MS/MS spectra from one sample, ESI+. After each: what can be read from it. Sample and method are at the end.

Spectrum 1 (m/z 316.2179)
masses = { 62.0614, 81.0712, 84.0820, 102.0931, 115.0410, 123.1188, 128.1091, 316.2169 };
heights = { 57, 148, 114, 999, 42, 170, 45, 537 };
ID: By mass alone: 84.0820 C5H10N+, 81.0712 C6H9+, 62.0614 C2H8NO+. Observed at 3.7 min.

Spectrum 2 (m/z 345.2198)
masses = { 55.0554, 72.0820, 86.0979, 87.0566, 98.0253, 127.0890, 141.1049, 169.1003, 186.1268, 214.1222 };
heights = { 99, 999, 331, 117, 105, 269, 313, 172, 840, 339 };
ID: Ion C20H29N2O3+, likely [M+H]+ of C20H28N2O3; structure open. This scan alone may not settle the call. Observed at 3.7 min.
Fragment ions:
214.1222: C14H16NO+
186.1268: C13H16N+
169.1003: C13H13+
87.0566: C3H7N2O+
86.0979: C5H12N+
72.0820: C4H10N+
55.0554: C4H7+

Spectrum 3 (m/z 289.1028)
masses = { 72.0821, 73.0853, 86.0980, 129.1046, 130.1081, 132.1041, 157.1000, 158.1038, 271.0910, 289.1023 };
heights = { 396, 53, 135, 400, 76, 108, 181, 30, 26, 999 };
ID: By mass alone: 72.0821 C4H10N+. Observed at 3.8 min.

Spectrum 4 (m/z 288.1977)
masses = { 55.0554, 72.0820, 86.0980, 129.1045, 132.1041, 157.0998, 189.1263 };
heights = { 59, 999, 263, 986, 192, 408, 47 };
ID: By mass alone: 72.0820 C4H10N+, 55.0554 C4H7+. Observed at 3.8 min.

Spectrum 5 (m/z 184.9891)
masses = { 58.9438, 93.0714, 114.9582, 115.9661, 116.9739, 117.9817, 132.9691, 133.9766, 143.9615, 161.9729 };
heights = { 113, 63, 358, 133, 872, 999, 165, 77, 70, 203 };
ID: Reads as inorganic or metal-containing ion. Observed at 3.8 min.

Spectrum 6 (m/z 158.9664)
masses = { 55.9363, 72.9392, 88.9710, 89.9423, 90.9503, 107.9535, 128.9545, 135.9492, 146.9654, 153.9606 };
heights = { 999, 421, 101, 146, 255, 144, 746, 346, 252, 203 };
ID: Reads as inorganic or metal-containing ion. Observed at 4.0 min.

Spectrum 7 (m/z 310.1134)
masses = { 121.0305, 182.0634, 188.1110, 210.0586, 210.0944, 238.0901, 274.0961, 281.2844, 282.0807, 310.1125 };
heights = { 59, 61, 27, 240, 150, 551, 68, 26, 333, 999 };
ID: Best ion formula, uncertain: C15H20NO4S+. Observed at 3.8 min.
Fragment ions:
310.1125: precursor
282.0807: C13H16NO4S+ loss of C2H4
238.0901: C12H16NO2S+ loss of C3H4O2
210.0944: C11H16NOS+
210.0586: C10H12NO2S+
182.0634: C9H12NOS+

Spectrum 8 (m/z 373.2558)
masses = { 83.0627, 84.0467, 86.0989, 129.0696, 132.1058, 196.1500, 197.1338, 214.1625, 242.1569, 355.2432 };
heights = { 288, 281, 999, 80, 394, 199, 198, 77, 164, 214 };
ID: Losses from the precursor: H2O to 355.2432. Observed at 4.1 min.

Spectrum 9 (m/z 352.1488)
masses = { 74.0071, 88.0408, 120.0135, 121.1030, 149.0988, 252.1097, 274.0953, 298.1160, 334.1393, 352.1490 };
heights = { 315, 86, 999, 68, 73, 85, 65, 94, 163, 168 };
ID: Best ion formula, uncertain: C17H20F2N3O3+. This scan alone may not settle the call. Observed at 3.8 min.
Fragment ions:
352.1490: precursor
334.1393: C17H18F2N3O2+ loss of H2O
298.1160: C17H14F2N3+ loss of 3 H2O
149.0988: C7H14FO2+
121.1030: C6H14FO+
88.0408: C3H6NO2+

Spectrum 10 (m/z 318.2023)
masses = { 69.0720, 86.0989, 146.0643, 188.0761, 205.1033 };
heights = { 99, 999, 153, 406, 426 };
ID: Best ion formula, uncertain: C14H28N3O5+. This scan alone may not settle the call. Some main peaks are unassigned, so the spectrum may be mixed. Observed at 4.0 min.

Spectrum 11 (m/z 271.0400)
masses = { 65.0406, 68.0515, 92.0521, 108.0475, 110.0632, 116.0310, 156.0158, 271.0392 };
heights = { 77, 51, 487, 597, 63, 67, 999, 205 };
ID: Formula candidates: C10H11N2O5S+ (61% of fragment height). Observed at 4.0 min.

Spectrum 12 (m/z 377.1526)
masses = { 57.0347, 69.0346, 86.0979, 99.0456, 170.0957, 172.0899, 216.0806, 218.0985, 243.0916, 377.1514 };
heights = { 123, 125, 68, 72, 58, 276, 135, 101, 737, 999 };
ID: By mass alone: 86.0979 C5H12N+, 69.0346 C4H5O+, 57.0347 C3H5O+. Formula candidates: C19H25N2O4S+ (89% of fragment height). Observed at 3.8 min.

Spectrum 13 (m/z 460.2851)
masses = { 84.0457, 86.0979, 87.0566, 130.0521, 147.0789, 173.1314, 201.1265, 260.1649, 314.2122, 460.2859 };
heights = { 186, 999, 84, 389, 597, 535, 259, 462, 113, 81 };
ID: By mass alone: 87.0566 C3H7N2O+, 86.0979 C5H12N+, 84.0457 C4H6NO+. Often a marker: 86.0979 (leucine or isoleucine immonium), 84.0457 (glutamate or glutamine fragment); isomers are possible. Observed at 3.9 min.

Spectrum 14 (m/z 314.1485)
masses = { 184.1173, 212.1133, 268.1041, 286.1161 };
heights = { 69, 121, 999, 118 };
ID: Losses from the precursor: C2H4 to 286.1161. Formula candidates: C15H19F3N3O+ (88% of fragment height). Observed at 3.9 min.

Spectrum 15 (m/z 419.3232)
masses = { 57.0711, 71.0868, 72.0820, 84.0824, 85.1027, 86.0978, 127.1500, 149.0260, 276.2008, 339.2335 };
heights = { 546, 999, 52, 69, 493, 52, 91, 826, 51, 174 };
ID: By mass alone: 86.0978 C5H12N+, 85.1027 C6H13+, 72.0820 C4H10N+, 71.0868 C5H11+, 57.0711 C4H9+. Observed at 3.7 min.

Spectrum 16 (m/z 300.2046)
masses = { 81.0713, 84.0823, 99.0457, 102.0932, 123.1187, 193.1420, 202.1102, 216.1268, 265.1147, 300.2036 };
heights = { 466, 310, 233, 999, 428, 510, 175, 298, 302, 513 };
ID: Best ion formula, uncertain: C12H30NO7+. This spectrum alone may not be enough to confirm it. Some main peaks are unassigned, so the spectrum may be mixed. Observed at 3.8 min.

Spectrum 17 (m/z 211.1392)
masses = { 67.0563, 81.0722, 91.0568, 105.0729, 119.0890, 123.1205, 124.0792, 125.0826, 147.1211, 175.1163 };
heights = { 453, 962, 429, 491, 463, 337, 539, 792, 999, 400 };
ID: No confident match or formula. Observed at 4.7 min.

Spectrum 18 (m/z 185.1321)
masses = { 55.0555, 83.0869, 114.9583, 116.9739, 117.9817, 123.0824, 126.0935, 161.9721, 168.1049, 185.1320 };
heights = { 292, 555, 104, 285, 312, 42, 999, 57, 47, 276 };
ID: By mass alone: 83.0869 C6H11+, 55.0555 C4H7+. Observed at 3.7 min.

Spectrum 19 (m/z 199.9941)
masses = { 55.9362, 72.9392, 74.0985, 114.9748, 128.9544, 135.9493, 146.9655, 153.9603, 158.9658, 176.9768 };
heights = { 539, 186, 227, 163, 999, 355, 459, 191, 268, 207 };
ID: Reads as inorganic or metal-containing ion. Observed at 4.3 min.

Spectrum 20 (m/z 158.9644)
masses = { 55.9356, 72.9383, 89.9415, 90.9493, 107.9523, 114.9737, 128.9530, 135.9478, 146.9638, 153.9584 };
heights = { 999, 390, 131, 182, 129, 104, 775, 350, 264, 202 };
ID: Reads as inorganic or metal-containing ion. Observed at 3.9 min.

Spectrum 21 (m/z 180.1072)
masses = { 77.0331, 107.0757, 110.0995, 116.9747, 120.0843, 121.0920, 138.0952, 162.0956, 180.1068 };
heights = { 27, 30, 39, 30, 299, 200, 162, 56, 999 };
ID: Losses from the precursor: H2O to 162.0956, C2H2O to 138.0952. Observed at 4.7 min.

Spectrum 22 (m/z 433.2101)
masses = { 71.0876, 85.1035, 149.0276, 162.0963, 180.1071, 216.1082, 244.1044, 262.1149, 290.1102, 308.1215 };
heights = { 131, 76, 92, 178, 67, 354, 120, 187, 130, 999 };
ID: Best ion formula, uncertain: C21H29N4O6+. This ion alone may not settle the call. Observed at 4.0 min.

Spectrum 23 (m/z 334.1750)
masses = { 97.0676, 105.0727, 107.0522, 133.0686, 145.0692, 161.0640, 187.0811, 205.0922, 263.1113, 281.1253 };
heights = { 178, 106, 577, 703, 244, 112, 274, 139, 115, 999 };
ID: Best ion formula, uncertain: C17H24N3O4+. This spectrum alone may not be enough to confirm it. Some main peaks are unassigned, so the spectrum may be mixed. Observed at 4.5 min.

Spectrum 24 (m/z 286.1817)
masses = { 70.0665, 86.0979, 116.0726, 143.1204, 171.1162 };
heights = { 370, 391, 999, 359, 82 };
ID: Best ion formula, uncertain: C18H24NO2+. This spectrum alone may not be enough to confirm it. Some main peaks are unassigned, so the spectrum may be mixed. Observed at 3.7 min.

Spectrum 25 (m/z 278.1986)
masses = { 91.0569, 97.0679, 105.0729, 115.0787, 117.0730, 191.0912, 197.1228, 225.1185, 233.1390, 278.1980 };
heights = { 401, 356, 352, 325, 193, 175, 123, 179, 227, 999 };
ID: Best ion formula, uncertain: C13H28NO5+. This scan alone may not settle the call. Some main peaks are unassigned, so the spectrum may be mixed. Observed at 4.5 min.

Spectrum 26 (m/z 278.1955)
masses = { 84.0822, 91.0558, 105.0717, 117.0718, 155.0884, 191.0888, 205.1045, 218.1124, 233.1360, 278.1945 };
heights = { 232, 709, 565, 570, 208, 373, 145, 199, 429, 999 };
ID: Ion C17H28NS+, likely [M+H]+ of C17H27NS; structure open. Observed at 3.9 min.

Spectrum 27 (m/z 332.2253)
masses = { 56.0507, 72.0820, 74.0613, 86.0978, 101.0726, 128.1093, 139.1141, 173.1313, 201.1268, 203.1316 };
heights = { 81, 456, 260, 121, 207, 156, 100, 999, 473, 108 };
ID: By mass alone: 86.0978 C5H12N+, 74.0613 C3H8NO+, 72.0820 C4H10N+, 56.0507 C3H6N+. Formula candidates: C20H30NO3+ (70% of fragment height). Observed at 3.8 min.

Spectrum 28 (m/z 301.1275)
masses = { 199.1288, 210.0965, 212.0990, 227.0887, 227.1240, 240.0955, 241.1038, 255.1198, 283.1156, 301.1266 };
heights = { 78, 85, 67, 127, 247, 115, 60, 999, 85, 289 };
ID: Best ion formula, uncertain: C14H21O7+. This scan alone may not settle the call. Observed at 4.0 min.

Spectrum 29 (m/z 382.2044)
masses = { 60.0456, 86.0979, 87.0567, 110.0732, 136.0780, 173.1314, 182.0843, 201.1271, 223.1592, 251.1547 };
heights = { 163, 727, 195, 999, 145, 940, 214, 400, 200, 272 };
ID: By mass alone: 87.0567 C3H7N2O+, 86.0979 C5H12N+, 60.0456 C2H6NO+. Often a marker: 86.0979 (leucine or isoleucine immonium); isomers are possible. Observed at 3.7 min.

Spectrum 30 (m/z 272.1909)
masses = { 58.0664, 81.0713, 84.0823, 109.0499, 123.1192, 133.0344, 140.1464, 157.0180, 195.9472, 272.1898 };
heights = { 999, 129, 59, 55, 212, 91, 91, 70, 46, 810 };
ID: By mass alone: 81.0713 C6H9+, 58.0664 C3H8N+. Observed at 3.8 min.

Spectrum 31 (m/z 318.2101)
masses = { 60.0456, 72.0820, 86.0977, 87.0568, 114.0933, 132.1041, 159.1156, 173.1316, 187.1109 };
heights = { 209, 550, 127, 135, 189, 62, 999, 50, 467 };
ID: By mass alone: 87.0568 C3H7N2O+, 86.0977 C5H12N+, 72.0820 C4H10N+, 60.0456 C2H6NO+. Observed at 3.8 min.

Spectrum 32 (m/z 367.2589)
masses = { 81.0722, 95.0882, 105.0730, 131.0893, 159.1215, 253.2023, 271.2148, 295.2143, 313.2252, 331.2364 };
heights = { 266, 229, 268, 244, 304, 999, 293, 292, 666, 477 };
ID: Best ion formula, uncertain: C18H36N2NaO4+. This spectrum alone may not be enough to confirm it. Some main peaks are unassigned, so the spectrum may be mixed. Observed at 4.6 min.

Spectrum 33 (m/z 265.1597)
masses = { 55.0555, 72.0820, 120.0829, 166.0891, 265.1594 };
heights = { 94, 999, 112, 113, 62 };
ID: Best ion formula, uncertain: C11H25N2O3S+. Observed at 3.7 min.
Fragment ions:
265.1594: precursor
166.0891: C6H16NO2S+ loss of C5H9NO
72.0820: C4H10N+
55.0555: C4H7+

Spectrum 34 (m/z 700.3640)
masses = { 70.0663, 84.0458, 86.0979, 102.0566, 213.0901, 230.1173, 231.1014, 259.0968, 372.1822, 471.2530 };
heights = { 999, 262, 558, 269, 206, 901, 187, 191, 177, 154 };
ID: By mass alone: 86.0979 C5H12N+, 84.0458 C4H6NO+, 70.0663 C4H8N+. Often a marker: 86.0979 (leucine or isoleucine immonium), 84.0458 (glutamate or glutamine fragment), 70.0663 (proline immonium); isomers are possible. Formula candidates: C45H50NO6+ (80% of fragment height). Observed at 3.7 min.

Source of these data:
Source: Mus musculus
Instrument: Q Exactive
Dataset: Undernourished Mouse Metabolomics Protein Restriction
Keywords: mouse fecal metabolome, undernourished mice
